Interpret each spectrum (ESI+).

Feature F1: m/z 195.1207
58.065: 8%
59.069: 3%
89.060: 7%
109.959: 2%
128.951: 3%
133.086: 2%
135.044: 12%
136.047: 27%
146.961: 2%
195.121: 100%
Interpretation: Neutral losses: C3H9N to 136.047. Ion formula C11H16NO2+; adduct and structure open. What was isolated is the M+1 isotope of that ion. RT = 1.3 min

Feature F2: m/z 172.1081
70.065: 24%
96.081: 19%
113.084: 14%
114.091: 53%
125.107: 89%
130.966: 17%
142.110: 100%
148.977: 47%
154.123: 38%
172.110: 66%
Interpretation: Tentative composition C7H14N3O2+. RT = 1.3 min

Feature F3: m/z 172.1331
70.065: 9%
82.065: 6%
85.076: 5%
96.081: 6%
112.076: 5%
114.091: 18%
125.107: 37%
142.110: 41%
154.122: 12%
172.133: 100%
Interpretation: Neutral losses: H2O to 154.122. Tentative composition C9H18NO2+. RT = 1.4 min

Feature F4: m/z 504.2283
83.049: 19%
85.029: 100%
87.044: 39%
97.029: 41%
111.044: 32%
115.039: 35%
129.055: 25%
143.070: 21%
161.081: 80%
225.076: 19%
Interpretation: Tentative composition C19H38NO14+. RT = 1.2 min

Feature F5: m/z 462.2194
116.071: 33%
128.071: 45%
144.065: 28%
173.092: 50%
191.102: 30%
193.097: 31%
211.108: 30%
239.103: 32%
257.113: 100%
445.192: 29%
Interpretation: Neutral losses: NH3 to 445.192. Tentative composition C18H32N5O9+. RT = 1.6 min.
Possible structures for C18H31N5O9 [M+H]+ (probability): CC(O)C(=O)NC(C)C(=O)NC(CCC(=O)NC(CCCC(N)C(=O)O)C(=O)O)C(N)=O (in silico): 11%; not listed: 89%

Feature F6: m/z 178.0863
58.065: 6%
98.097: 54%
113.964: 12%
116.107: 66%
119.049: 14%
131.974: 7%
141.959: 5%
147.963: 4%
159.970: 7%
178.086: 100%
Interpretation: Tentative composition C10H12NO2+. RT = 1.6 min

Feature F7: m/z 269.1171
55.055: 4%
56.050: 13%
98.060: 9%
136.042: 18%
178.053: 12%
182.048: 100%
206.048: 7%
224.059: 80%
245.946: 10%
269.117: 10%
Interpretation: Neutral losses: C2H7N to 224.059, C3H9NO2 to 178.053. C9H21N2O5S+; most likely C9H17NO5S as [M+NH4]+. No structure assigned. RT = 1.6 min.
Possible structures for C9H17NO5S [M+NH4]+ (probability): 2-(butanoylamino)-4-methylsulfonylbutanoic acid, CCCC(=O)NC(CCS(C)(=O)=O)C(=O)O: 38%; ethyl 2-acetamido-4-methylsulfonylbutanoate, CCOC(=O)C(CCS(C)(=O)=O)NC(C)=O: 8%; not listed: 54%

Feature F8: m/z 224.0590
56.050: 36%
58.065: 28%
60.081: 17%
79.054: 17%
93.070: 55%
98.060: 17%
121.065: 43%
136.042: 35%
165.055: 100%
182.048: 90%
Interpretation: Neutral losses: C2H2O to 182.048. Ion formula C7H14NO5S+; adduct and structure open. RT = 1.6 min

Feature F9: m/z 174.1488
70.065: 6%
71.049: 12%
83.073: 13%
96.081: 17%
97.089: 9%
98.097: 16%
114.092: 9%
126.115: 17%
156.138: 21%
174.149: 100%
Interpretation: Neutral losses: H2O to 156.138. C9H20NO2+; most likely C9H19NO2 as [M+H]+. No structure assigned. This scan alone may not settle the call. RT = 1.2 min.
Possible structures for C9H21NO3 [M+H-H2O]+ (probability): Triisopropanolamine, CC(O)CN(CC(C)O)CC(C)O: 14%; not listed: 86%

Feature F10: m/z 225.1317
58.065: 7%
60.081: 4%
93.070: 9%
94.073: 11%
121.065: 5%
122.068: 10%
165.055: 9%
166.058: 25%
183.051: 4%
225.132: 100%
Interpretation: Neutral losses: C3H9N to 166.058. Ion formula C12H18NO3+; adduct and structure open. What was isolated is the M+1 isotope of that ion. RT = 1.5 min

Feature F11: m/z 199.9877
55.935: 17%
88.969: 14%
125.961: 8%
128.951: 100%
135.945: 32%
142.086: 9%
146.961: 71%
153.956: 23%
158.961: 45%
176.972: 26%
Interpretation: Reads as inorganic or metal-containing ion. RT = 1.2 min

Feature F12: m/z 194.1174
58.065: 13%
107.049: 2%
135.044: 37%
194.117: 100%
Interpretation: Neutral losses: C3H9N to 135.044. [M]+ of C11H16NO2; a weak lead is (4-carboxyphenyl)methyl-trimethylazanium, C[N+](C)(C)Cc1ccc(C(=O)O)cc1 or something close to it. RT = 1.7 min.
Possible structures for C11H16NO2 [M]+ (probability): (4-carboxyphenyl)methyl-trimethylazanium, C[N+](C)(C)Cc1ccc(C(=O)O)cc1: 35%; (3-carboxyphenyl)methyl-trimethylazanium, C[N+](C)(C)Cc1cccc(C(=O)O)c1: 6%; not listed: 59%

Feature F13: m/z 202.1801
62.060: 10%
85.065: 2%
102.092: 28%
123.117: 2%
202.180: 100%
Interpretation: [M+H]+ of C11H23NO2, probably 4-Hydroxy-1-(2-hydroxyethyl)-2,2,6,6-tetramethylpiperidine, CC1(C)CC(O)CC(C)(C)N1CCO. RT = 1.6 min.
Possible structures for C11H23NO2 [M+H]+ (probability): 4-Hydroxy-1-(2-hydroxyethyl)-2,2,6,6-tetramethylpiperidine, CC1(C)CC(O)CC(C)(C)N1CCO: 78%; 1-(2-hydroxyethyl)-2,2,5,6-tetramethylpiperidin-4-ol, CC1C(O)CC(C)(C)N(CCO)C1C: 4%; 1-(2-hydroxyethyl)-2,2,5,5-tetramethylpiperidin-4-ol, CC1(C)CN(CCO)C(C)(C)CC1O: 4%; not listed: 14%

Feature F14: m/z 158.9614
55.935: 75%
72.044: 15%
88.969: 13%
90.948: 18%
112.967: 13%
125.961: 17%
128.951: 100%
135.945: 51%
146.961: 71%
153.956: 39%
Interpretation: Reads as inorganic or metal-containing ion. RT = 1.7 min

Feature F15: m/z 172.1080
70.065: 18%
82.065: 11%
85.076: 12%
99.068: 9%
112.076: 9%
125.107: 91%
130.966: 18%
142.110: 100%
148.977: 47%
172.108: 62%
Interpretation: Tentative composition C7H14N3O2+. RT = 1.7 min

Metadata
Species named by the depositors: Cyanobacteria
Acquired on: Q Exactive
Preparation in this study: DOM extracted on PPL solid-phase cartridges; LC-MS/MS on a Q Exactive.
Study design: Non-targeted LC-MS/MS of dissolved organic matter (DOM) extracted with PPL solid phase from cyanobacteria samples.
Extract: PPL solid phase extraction
Material: dissolved organic matter PPL extract
Project: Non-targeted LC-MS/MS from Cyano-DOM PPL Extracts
